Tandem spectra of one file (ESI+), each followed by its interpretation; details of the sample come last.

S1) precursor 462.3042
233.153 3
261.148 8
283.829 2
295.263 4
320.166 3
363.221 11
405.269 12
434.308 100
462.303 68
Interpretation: Losses from the precursor: CO to 434.308. Formula candidates: C27H44NO3S+ (score 0.38, explains 88%). Retention 341 s.

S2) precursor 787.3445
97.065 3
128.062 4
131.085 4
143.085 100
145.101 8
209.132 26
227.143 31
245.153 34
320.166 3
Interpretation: Low-mass fragments fit 145.101 C11H13+, 143.085 C11H11+. Retention 342 s.

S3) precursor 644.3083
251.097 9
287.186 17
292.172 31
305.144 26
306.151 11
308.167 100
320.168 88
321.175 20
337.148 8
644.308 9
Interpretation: Formula candidates: C35H50NO6S2+ (score 0.24, explains 100%). Retention 344 s.

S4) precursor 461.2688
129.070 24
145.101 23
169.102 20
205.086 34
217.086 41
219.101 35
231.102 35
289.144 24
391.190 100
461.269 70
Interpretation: Formula candidates: C30H37O4+ (score 0.90, explains 97%). Assuming C30H37O4+: peaks explained: 391.190 C25H27O4+, 289.144 C17H21O4+, 231.102 C14H15O3+, 219.101 C13H15O3+, 217.086 C13H13O3+, 205.086 C12H13O3+, 169.102 C13H13+, 145.101 C11H13+, 129.070 C10H9+. Retention 344 s.

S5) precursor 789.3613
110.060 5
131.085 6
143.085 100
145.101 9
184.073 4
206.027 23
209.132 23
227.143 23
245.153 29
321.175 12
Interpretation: Low-mass fragments fit 145.101 C11H13+, 143.085 C11H11+, 131.085 C10H11+. Retention 345 s.

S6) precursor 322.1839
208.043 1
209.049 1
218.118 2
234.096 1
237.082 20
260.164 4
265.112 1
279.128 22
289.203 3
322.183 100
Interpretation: Best ion formula, uncertain: C18H28NO2S+. Retention 460 s.
Annotated peaks: 208.043: C10H10NO2S+; 218.118: C13H16NO2+; 234.096: C13H16NOS+ (C5H12O lost); 237.082: C12H15NO2S+•; 260.164: C16H22NO2+ (C2H6S lost); 279.128: C15H21NO2S+•; 289.203: C18H27NO2+•; 322.183: C18H28NO2S+ precursor

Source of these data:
Source: Pseudomonas
MS platform: Q Exactive
This injection: fraction: 6
Data set: Fractions Pseudomonas
MassIVE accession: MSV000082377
